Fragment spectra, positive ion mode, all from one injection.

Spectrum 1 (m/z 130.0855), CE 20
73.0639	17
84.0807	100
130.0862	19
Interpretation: Tentative composition C6H12NO2+. Confidence 0.68. Observed at 484 s.
Fragment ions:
73.0639 C4H9O+ loss of C2H3NO
84.0807 C5H10N+ loss of CH2O2
130.0862 precursor

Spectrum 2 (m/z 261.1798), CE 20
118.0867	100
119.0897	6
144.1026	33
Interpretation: The ion is C12H25N2O4+. Confidence 0.95. Observed at 487 s.
Fragment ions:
118.0867 C5H12NO2+ loss of C7H13NO2
144.1026 C7H14NO2+ loss of C5H11NO2

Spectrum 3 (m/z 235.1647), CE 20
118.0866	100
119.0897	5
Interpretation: The ion is C10H23N2O4+. Likely class: Carboxylic acids and derivatives. Confidence 0.97. Observed at 488 s.
Fragment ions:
118.0866 C5H12NO2+ loss of C5H11NO2

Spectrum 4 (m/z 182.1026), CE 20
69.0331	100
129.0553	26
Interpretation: The ion is C6H16NO5+. Confidence 0.93. Observed at 488 s.
Fragment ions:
69.0331 C4H5O+ loss of C2H11NO4
129.0553 C6H9O3+ loss of 2 H2O + NH3
Candidates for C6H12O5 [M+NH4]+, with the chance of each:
1,5-anhydro-glucitol, OCC1OCC(O)C(O)C1O 10%
Arabino-2-deoxyhexose, OCC1OC(O)CC(O)C1O 6%
other 84%

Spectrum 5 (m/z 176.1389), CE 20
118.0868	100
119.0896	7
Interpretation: The ion is C7H18N3O2+. Confidence 0.96. Observed at 489 s.
Fragment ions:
118.0868 C5H12NO2+ loss of C2H6N2
Candidates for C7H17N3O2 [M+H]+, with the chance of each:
3-[bis(2-hydroxyethyl)amino]propanimidamide, N=C(N)CCN(CCO)CCO 12%
other 88%

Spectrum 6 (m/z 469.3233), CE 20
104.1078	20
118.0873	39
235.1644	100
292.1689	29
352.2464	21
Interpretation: Possibly a dimer of the ion at 235.1644. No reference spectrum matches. Formula: undetermined. Small ions: 118.0873 C5H12NO2+, 104.1078 C5H14NO+. Observed at 489 s.

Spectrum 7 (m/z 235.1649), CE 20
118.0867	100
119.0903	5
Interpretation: The ion is C10H23N2O4+. Likely class: Carboxylic acids and derivatives. Confidence 0.97. Observed at 492 s.
Fragment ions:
118.0867 C5H12NO2+ loss of C5H11NO2

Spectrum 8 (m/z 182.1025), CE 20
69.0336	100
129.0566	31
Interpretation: The ion is C6H16NO5+. Confidence 0.93. Observed at 492 s.
Fragment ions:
69.0336 C4H5O+ loss of C2H11NO4
129.0566 C6H9O3+ loss of 2 H2O + NH3
Candidates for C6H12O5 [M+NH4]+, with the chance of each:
1,5-anhydro-glucitol, OCC1OCC(O)C(O)C1O 10%
Arabino-2-deoxyhexose, OCC1OC(O)CC(O)C1O 6%
other 84%

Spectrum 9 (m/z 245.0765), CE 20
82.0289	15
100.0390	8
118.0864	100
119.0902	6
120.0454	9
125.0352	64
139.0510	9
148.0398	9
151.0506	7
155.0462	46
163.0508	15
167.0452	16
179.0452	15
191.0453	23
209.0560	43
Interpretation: [M+H]+ of C9H12N2O6, probably Pseudouridine, O=c1[nH]cc(C2OC(CO)C(O)C2O)c(=O)[nH]1. Likely class: Nucleoside and nucleotide analogues. Confidence 0.74. Observed at 494 s.
Fragment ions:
82.0289 C4H4NO+ loss of C5H9NO5
100.0390 C4H6NO2+ loss of C5H7NO4
120.0454 C7H6NO+ loss of C2H7NO5
125.0352 C5H5N2O2+ loss of C4H8O4
139.0510 C6H7N2O2+ loss of C3H6O4
148.0398 C8H6NO2+ loss of CH7NO4
151.0506 C7H7N2O2+ loss of C2H6O4
155.0462 C6H7N2O3+ loss of C3H6O3
163.0508 C8H7N2O2+ loss of CH6O4
167.0452 C7H7N2O3+ loss of C2H6O3
179.0452 C8H7N2O3+ loss of CH6O3
191.0453 C9H7N2O3+ loss of 3 H2O
209.0560 C9H9N2O4+ loss of 2 H2O
Candidates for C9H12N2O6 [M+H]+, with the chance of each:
Pseudouridine, O=c1[nH]cc(C2OC(CO)C(O)C2O)c(=O)[nH]1 74%
5-(3,4,5-trihydroxyoxan-2-yl)-1H-pyrimidine-2,4-dione, O=c1[nH]cc(C2OCC(O)C(O)C2O)c(=O)[nH]1 7%
O=c1[nH]cc(C2(O)CC(O)C(CO)O2)c(=O)[nH]1 7%
O=C1C=NC(C2OC(CO)C(O)C2O)C(=O)N1 4%
other 8%

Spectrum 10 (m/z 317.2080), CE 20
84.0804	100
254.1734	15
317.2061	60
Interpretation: Tentative composition C15H29N2O5+. A better scan would help confirm this. Confidence 0.70. Observed at 497 s.
Fragment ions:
84.0804 C5H10N+
254.1734 C14H24NO3+ loss of CH5NO2
317.2061 precursor

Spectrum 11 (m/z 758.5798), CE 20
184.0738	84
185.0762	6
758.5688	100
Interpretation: Likely formula C42H80NO8P ([M+H]+, ion C42H81NO8P+). Likely class: Glycerophospholipids. Confidence 0.89. Observed at 497 s.
Fragment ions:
184.0738 C5H15NO4P+
758.5688 precursor

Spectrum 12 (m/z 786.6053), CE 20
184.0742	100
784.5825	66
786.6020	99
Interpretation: Tentative composition C44H85NO8P+. Likely class: Glycerophospholipids. A better scan would help confirm this. Confidence 0.81. Observed at 506 s.

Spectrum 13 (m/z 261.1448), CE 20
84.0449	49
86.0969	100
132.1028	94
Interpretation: Likely formula C11H20N2O5 ([M+H]+, ion C11H21N2O5+). Likely class: Carboxylic acids and derivatives. Confidence 1.00. Observed at 507 s.
Fragment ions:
84.0449 C4H6NO+ loss of C7H15NO4
86.0969 C5H12N+ loss of C6H9NO5
132.1028 C6H14NO2+ loss of C5H7NO3
Candidates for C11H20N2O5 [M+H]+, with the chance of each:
gamma-Glutamylleucine, CC(C)CC(NC(=O)CCC(N)C(=O)O)C(=O)O 19%
gamma-Glu-Ile, CCC(C)C(NC(=O)CCC(N)C(=O)O)C(=O)O 11%
Glu-Leu, CC(C)CC(NC(=O)C(N)CCC(=O)O)C(=O)O 9%
other 61%

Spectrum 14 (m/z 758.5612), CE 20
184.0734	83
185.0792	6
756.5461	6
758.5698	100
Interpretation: Likely the lipid PC 34:2 (C42H80NO8P, [M+H]+). A better scan would help confirm this. Confidence 0.85. Observed at 507 s.
Fragment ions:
184.0734 C5H15NO4P+
758.5698 precursor

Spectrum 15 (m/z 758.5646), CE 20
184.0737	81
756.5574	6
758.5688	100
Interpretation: Likely the lipid PC 34:2 (C42H80NO8P, [M+H]+). A better scan would help confirm this. Confidence 0.89. Observed at 510 s.
Fragment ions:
184.0737 C5H15NO4P+
758.5688 precursor

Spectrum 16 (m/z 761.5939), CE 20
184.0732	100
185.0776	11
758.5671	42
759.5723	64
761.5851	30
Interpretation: Tentative composition C42H83NO8P+. The selected precursor is its M+1 isotope peak. Observed at 516 s.

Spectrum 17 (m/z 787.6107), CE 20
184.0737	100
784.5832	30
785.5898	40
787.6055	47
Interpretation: Tentative composition C44H85NO8P+. The selected precursor is its M+1 isotope peak. Confidence 0.70. Observed at 517 s.

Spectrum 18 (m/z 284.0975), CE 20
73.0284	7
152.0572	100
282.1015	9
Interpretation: Tentatively Guanosine, Nc1nc2c(ncn2C2OC(CO)C(O)C2O)c(=O)[nH]1 or a related isomer (C10H13N5O5, [M+H]+). Likely class: Purine nucleosides. A better scan would help confirm this. Confidence 0.58. Observed at 517 s.
Fragment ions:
73.0284 C3H5O2+
152.0572 C5H6N5O+ loss of C5H8O4
Candidates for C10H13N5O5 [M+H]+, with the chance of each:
Guanosine, Nc1nc2c(ncn2C2OC(CO)C(O)C2O)c(=O)[nH]1 12%
Crotonoside, Nc1nc(O)nc2c1ncn2C1OC(CO)C(O)C1O 5%
other 83%

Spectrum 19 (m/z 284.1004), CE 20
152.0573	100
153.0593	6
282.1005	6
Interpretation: Tentatively Guanosine, Nc1nc2c(ncn2C2OC(CO)C(O)C2O)c(=O)[nH]1 or a related isomer (C10H13N5O5, [M+H]+). Likely class: Purine nucleosides. A better scan would help confirm this. Confidence 0.58. Observed at 518 s.
Fragment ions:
152.0573 C5H6N5O+ loss of C5H8O4
Candidates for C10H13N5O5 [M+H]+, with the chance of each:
Guanosine, Nc1nc2c(ncn2C2OC(CO)C(O)C2O)c(=O)[nH]1 12%
Crotonoside, Nc1nc(O)nc2c1ncn2C1OC(CO)C(O)C1O 5%
other 83%

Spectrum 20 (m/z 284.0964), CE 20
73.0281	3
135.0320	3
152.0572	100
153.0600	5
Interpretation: Tentatively Guanosine, Nc1nc2c(ncn2C2OC(CO)C(O)C2O)c(=O)[nH]1 or a related isomer (C10H13N5O5, [M+H]+). Confidence 0.62. Observed at 521 s.
Fragment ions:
152.0572 C5H6N5O+ loss of C5H8O4
Candidates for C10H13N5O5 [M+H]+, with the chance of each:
Guanosine, Nc1nc2c(ncn2C2OC(CO)C(O)C2O)c(=O)[nH]1 13%
Crotonoside, Nc1nc(O)nc2c1ncn2C1OC(CO)C(O)C1O 5%
other 82%

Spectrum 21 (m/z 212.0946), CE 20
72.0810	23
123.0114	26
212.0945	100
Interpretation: The ion is C7H18NO4S+. A better scan would help confirm this. Confidence 0.98. Observed at 524 s.
Fragment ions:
72.0810 C4H10N+ loss of C3H8O4S
123.0114 C3H7O3S+ loss of C4H11NO
212.0945 precursor
Candidates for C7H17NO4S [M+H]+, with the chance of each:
C[N+](C)(CCO)CCCS(=O)(=O)[O-] 30%
other 70%

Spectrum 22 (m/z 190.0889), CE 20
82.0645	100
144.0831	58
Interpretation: Likely formula C8H15NO2S ([M+H]+, ion C8H16NO2S+). Confidence 0.73. Observed at 525 s.
Fragment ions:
82.0645 C5H8N+ loss of C3H8O2S
144.0831 C7H14NS+ loss of CH2O2

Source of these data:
Sample origin: Homo sapiens
Instrument: Bruker Impact II QqTOF
Material: serum
Method: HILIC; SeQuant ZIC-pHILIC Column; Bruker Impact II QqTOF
Clinical group: compensated NAFLD-related cirrhosis
This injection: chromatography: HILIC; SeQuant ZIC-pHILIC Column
Project: Cirrhosis-related metabolomics study
